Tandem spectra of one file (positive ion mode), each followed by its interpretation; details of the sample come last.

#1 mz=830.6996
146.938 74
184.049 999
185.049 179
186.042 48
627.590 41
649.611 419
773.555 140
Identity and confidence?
Composition C48H97NO7P+; not identified further. Class: Glycerophospholipids. This scan alone may not settle the call. (p = 0.94). Eluted at 33.6 min.
Assigned peaks: 649.611 = C42H81O4+ (C6H16NO3P lost)

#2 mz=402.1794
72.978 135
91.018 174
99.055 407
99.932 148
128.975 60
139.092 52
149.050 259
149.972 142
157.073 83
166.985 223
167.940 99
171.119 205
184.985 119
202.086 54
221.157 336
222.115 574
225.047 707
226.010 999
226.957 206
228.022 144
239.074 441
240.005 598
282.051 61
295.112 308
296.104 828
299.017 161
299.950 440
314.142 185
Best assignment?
Precursor loses C6H12O6 to 222.115. Eluted at 33.4 min.

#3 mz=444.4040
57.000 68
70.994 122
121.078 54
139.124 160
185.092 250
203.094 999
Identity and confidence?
Ion formula probably C26H54NO4+. This scan alone may not settle the call. Eluted at 33.5 min.

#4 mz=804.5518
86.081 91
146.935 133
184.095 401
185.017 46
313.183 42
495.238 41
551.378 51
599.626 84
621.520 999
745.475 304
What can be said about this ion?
Ion formula probably C44H80NNaO8P+. (p = 0.53). Eluted at 33.2 min.
Assigned peaks: 745.475 = C41H71NaO8P+ (C3H9N lost)

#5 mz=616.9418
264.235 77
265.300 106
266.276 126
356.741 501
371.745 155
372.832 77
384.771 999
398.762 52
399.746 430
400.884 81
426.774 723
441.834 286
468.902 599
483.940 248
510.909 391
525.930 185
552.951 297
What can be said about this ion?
Reads as inorganic or metal-containing ion. (p = 0.65). Eluted at 33.3 min.

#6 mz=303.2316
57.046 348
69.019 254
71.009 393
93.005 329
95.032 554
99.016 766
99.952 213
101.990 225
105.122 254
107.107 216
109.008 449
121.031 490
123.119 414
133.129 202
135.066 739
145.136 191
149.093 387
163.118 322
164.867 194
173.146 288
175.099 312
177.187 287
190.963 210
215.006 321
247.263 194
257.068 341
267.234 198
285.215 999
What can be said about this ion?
Ion formula probably C20H31O2+. Much of the strong signal is not assigned to this ion. Eluted at 33.0 min.

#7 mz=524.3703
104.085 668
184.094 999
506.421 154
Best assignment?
Ion formula probably C26H55NO7P+. This scan alone may not settle the call. Eluted at 33.5 min.

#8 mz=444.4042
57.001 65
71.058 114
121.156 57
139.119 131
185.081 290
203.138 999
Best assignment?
Composition C26H54NO4+; not identified further. This scan alone may not settle the call. Much of the strong signal is not assigned to this ion. Eluted at 33.1 min.

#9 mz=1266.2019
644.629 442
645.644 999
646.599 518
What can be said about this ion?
Ion formula probably C80H158N2NaO6+. This ion alone may not settle the call. Much of the strong signal is not assigned to this ion. Eluted at 33.1 min.

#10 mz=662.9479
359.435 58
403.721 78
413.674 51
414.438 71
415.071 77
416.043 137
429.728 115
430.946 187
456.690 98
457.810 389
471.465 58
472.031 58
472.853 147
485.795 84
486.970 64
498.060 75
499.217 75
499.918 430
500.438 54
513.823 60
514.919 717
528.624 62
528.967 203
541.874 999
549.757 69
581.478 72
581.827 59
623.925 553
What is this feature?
Reads as inorganic or metal-containing ion. (p = 0.65). Eluted at 33.3 min.

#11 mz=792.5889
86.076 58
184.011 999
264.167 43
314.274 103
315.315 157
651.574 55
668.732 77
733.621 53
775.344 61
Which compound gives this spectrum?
Ion formula probably C46H83NO7P+. This scan alone may not settle the call. Much of the strong signal is not assigned to this ion. Eluted at 33.5 min.

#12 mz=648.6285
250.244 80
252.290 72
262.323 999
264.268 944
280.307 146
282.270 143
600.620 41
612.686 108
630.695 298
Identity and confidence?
Ion formula probably C42H82NO3+. Much of the strong signal is not assigned to this ion. Eluted at 33.4 min.

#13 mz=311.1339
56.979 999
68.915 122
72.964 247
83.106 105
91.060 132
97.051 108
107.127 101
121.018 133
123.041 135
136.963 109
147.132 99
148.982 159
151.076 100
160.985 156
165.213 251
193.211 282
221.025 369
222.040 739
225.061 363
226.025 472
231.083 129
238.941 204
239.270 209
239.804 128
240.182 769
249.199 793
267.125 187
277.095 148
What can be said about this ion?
Reads as siloxane background ion. This scan alone may not settle the call. (p = 0.93). Eluted at 33.5 min.

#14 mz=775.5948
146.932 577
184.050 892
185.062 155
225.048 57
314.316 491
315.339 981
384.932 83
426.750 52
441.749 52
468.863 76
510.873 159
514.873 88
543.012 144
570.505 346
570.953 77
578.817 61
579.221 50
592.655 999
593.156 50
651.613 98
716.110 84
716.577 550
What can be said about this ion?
Ion formula probably C42H84N2O8P+. Eluted at 33.5 min.

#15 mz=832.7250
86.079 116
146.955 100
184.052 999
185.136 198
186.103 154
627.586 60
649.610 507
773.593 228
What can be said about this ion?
Tentatively the lipid SM 42:1;O2 (C47H95N2O6P, [M+NH4]+). This ion alone may not settle the call. (p = 0.62). Eluted at 33.3 min.

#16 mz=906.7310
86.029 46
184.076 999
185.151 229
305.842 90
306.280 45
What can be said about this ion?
Ion C54H101NO7P+, likely [M+H]+ of C54H100NO7P; structure open. (p = 0.79). Eluted at 33.4 min.
Assigned peaks: 184.076 = C12H10NO+

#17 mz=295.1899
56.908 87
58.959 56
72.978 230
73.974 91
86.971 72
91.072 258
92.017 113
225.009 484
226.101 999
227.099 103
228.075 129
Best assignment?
Reads as siloxane background ion. This scan alone may not settle the call. (p = 0.93). Eluted at 33.1 min.

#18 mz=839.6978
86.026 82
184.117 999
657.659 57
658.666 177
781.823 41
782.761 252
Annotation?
Ion C47H97N2NaO6P+, likely [M+Na]+ of C47H97N2O6P; structure open. Class: Sphingolipids. This scan alone may not settle the call. (p = 0.71). Eluted at 33.6 min.
Assigned peaks: 657.659 = C42H86N2NaO+ (C5H11O5P lost)

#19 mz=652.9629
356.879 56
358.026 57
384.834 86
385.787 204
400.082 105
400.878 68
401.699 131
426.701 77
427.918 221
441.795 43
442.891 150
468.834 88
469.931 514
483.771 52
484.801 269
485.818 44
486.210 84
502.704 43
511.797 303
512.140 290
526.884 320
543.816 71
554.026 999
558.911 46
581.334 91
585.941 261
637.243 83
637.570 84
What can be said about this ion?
Reads as inorganic or metal-containing ion. (p = 0.65). Eluted at 33.4 min.

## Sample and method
Sample origin: Homo sapiens
Acquired on: Orbitrap Eclipse
Material: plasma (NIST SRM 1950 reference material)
Method: MS/MS in quadrupole linear ion trap
Project: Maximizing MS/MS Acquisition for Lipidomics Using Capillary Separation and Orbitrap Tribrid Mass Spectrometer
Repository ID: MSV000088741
